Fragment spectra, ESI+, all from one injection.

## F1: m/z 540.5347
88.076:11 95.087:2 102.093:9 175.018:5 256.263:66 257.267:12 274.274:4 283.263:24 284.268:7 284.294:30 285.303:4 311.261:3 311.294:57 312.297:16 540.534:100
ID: Ion formula probably C34H70NO3+. This spectrum alone may not be enough to confirm it. Retention time: 8.9 min.

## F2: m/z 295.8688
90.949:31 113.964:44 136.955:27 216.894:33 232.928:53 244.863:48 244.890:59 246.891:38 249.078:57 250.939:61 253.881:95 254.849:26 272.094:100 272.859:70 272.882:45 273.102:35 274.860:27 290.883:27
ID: Likely inorganic or metal-containing ion. Retention time: 11.2 min.

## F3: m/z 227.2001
81.071:68[C6H9+ (C8H18O2 lost)] 83.086:100[C6H11+ (C8H16O2 lost)] 90.977:61 93.071:25[C7H9+ (C7H18O2 lost)] 95.086:91[C7H11+ (C7H16O2 lost)] 97.066:13[C6H9O+ (C8H18O lost)] 97.102:69[C7H13+ (C7H14O2 lost)] 107.087:29 109.103:55[C8H13+ (C6H14O2 lost)] 111.118:24[C8H15+ (C6H12O2 lost)] 121.103:33 125.097:19[C8H13O+ (C6H14O lost)] 135.117:44 149.134:15[C11H17+ (C3H10O2 lost)] 163.967:21 175.149:18[C13H19+ (CH8O2 lost)] 191.180:55[C14H23+ (2 H2O lost)] 209.191:17[C14H25O+ (H2O lost)]
ID: Ion C14H27O2+, likely [M+H]+ of C14H26O2; structure open. Retention time: 7.7 min.

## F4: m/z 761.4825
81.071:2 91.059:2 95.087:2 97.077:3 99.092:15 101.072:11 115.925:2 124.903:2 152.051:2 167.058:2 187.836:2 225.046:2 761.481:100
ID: Fragments with one fitting formula: 99.092 C5H11N2+, 97.077 C5H9N2+. No confident formula. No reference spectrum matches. Retention time: 9.9 min.

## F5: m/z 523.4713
81.070:36[C6H9+] 83.086:22[C6H11+] 85.077:4 85.103:17 89.061:5 95.086:59[C7H11+] 97.102:22[C7H13+] 109.102:31[C8H13+] 111.118:15 123.118:19 125.133:7[C9H17+] 137.134:13 151.149:4[C11H19+] 169.037:3 184.889:3 495.839:6 507.424:15 523.471:100[precursor]
ID: Ion formula probably C33H63O4+. Retention time: 8.7 min.

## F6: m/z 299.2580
81.071:19[C6H9+] 83.087:18 85.102:21[C6H13+] 89.061:7 95.086:26[C7H11+] 97.102:13[C7H13+] 109.102:19[C8H13+ (C10H22O3 lost)] 110.073:7 111.118:11[C8H15+ (C10H20O3 lost)] 112.089:9 123.118:10 124.088:5 136.089:7[C9H12O+•] 177.115:7 188.095:4 216.127:6 243.236:7 299.258:100[precursor]
ID: Tentatively the lipid MG 15:0 (C18H36O4, [M+H-H2O]+). Retention time: 9.6 min.

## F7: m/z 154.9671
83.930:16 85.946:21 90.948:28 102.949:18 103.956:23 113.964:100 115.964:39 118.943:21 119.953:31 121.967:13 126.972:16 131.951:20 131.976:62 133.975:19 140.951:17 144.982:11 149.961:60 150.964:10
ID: Likely inorganic or metal-containing ion. Retention time: 11.0 min.

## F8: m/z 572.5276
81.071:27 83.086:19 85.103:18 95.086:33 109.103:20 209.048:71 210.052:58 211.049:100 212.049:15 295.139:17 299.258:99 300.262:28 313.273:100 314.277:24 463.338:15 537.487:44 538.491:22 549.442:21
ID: Fragments with one fitting formula: 95.086 C7H11+, 83.086 C6H11+. No confident formula. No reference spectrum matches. Retention time: 10.2 min.

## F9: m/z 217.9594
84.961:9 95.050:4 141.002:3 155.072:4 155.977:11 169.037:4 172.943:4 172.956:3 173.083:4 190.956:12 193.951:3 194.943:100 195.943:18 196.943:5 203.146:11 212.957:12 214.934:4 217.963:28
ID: Likely inorganic or metal-containing ion. Retention time: 11.9 min.

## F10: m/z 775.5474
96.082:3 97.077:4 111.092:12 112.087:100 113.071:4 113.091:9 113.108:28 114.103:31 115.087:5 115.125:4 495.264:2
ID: Fragments with one fitting formula: 115.087 C5H11N2O+, 114.103 C5H12N3+, 113.108 C6H13N2+, 112.087 C5H10N3+, 111.092 C6H11N2+. No confident formula. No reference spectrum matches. Retention time: 9.5 min.

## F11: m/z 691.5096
81.071:6[C6H9+] 83.087:3[C6H11+] 85.102:3[C6H13+] 95.087:8 97.102:2[C7H13+] 109.103:6 123.118:2[C9H15+] 169.049:2 171.015:3 341.272:3[C23H35NO+•] 435.278:2 577.516:11[C32H69N2O6+ (C4H2O4 lost)] 578.534:9 599.514:8 645.505:27[C35H69N2O8+ (CH2O2 lost)] 646.511:17 669.301:2 691.511:100[precursor]
ID: Ion formula probably C36H71N2O10+. Retention time: 9.8 min.

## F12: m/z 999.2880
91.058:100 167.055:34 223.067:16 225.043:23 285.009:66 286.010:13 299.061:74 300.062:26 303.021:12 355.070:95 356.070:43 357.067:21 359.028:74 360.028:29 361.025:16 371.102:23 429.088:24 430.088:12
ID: Likely siloxane background ion. Retention time: 10.0 min.

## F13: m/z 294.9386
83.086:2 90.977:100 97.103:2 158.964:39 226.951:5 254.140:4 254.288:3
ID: Likely inorganic or metal-containing ion. Retention time: 10.9 min.

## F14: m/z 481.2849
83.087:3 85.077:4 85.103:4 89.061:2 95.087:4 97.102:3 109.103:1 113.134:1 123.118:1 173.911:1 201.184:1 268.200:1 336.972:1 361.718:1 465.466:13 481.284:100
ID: The ion is C28H43NaO3P+. Another ion of the same compound would help confirm this. Retention time: 9.2 min.

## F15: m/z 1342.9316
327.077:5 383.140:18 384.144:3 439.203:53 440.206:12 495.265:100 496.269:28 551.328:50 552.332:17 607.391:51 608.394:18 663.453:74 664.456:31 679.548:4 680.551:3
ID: Ion formula probably C84H130NO8P2+. Another ion of the same compound would help confirm this. Much of the strong signal is not assigned to this ion. Retention time: 9.5 min.

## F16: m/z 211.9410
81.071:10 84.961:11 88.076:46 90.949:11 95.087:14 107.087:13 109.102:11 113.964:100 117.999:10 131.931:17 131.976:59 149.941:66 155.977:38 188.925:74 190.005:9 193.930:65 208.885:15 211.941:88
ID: Likely inorganic or metal-containing ion. Retention time: 11.4 min.

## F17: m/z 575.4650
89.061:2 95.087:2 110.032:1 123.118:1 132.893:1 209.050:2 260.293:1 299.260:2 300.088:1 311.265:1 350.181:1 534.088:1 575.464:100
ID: Ion formula probably C34H64NaO5+. Retention time: 9.0 min.

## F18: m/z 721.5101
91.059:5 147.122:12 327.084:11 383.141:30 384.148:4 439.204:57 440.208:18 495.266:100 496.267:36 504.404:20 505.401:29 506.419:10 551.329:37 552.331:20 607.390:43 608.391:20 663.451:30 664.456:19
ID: Ion formula probably C44H70N2O4P+. Another ion of the same compound would help confirm this. Retention time: 9.5 min.

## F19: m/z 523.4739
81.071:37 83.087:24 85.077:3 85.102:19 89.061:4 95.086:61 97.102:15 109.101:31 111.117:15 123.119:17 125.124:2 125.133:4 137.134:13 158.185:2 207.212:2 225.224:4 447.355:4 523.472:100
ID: Fragments with one fitting formula: 125.133 C9H17+, 111.117 C8H15+, 109.101 C8H13+, 97.102 C7H13+, 95.086 C7H11+, 85.102 C6H13+. No confident formula. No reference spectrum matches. Retention time: 9.6 min.

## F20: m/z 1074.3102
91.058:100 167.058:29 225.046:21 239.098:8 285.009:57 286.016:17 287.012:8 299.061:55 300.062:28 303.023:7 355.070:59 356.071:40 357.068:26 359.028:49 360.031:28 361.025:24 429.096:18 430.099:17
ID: Likely siloxane background ion. Retention time: 10.2 min.

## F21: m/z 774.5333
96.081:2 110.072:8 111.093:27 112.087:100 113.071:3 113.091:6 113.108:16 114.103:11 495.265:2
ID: Fragments with one fitting formula: 114.103 C5H12N3+, 113.108 C6H13N2+, 112.087 C5H10N3+, 110.072 C5H8N3+. No confident formula. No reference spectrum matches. Retention time: 9.7 min.

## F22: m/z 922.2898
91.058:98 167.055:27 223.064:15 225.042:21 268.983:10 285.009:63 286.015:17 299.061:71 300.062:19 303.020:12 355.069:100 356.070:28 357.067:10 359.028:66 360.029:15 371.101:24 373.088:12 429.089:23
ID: Likely siloxane background ion. Retention time: 10.4 min.

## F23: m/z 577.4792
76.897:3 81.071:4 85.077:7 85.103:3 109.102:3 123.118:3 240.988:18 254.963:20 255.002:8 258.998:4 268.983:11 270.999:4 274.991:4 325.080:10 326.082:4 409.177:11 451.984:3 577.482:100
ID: Fragments with one fitting formula: 109.102 C8H13+, 85.077 C4H9N2+. No confident formula. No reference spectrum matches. Retention time: 10.0 min.

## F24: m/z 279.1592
84.960:9 116.973:3 149.023:100[C8H5O3+ (C8H18O lost)] 150.027:12 206.888:7 210.925:4 216.954:4 217.905:3 229.908:16 234.863:7 234.887:9 234.964:4 239.892:6 246.861:4 255.884:3 256.847:4 257.899:9 274.854:13
ID: Ion C16H23O4+, likely [M+H]+ of C16H22O4; structure open. Class: Benzene and substituted derivatives. Retention time: 11.0 min.
Candidates for C16H22O4 [M+H]+, with the chance of each: 0.07 Dibutyl phthalate, CCCCOC(=O)c1ccccc1C(=O)OCCCC; 0.06 Diisobutyl phthalate, CC(C)COC(=O)c1ccccc1C(=O)OCC(C)C; 0.03 Octyl hydrogen phthalate, CCCCCCCCOC(=O)c1ccccc1C(=O)O; 0.84 not listed

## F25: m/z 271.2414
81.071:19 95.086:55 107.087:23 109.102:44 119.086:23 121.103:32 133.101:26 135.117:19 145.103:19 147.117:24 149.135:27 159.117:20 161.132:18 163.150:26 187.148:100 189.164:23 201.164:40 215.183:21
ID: Ranked ion formulas (unconfirmed): C20H31+ (68% of fragment height). Assuming C20H31+: fragments: 201.164 C15H21+, 189.164 C14H21+, 187.148 C14H19+, 161.132 C12H17+, 159.117 C12H15+, 147.117 C11H15+, 135.117 C10H15+, 133.101 C10H13+, 119.086 C9H11+, 109.102 C8H13+, 95.086 C7H11+, 81.071 C6H9+. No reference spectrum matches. Retention time: 8.2 min.

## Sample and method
Acquired on: Q Exactive
Study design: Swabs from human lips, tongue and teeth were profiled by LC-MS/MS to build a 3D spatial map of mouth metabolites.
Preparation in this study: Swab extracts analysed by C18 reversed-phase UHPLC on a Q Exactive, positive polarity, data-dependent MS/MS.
Run type: standard
Method: C18 RP-UHPLC, Q Exactive, positive mode
Project: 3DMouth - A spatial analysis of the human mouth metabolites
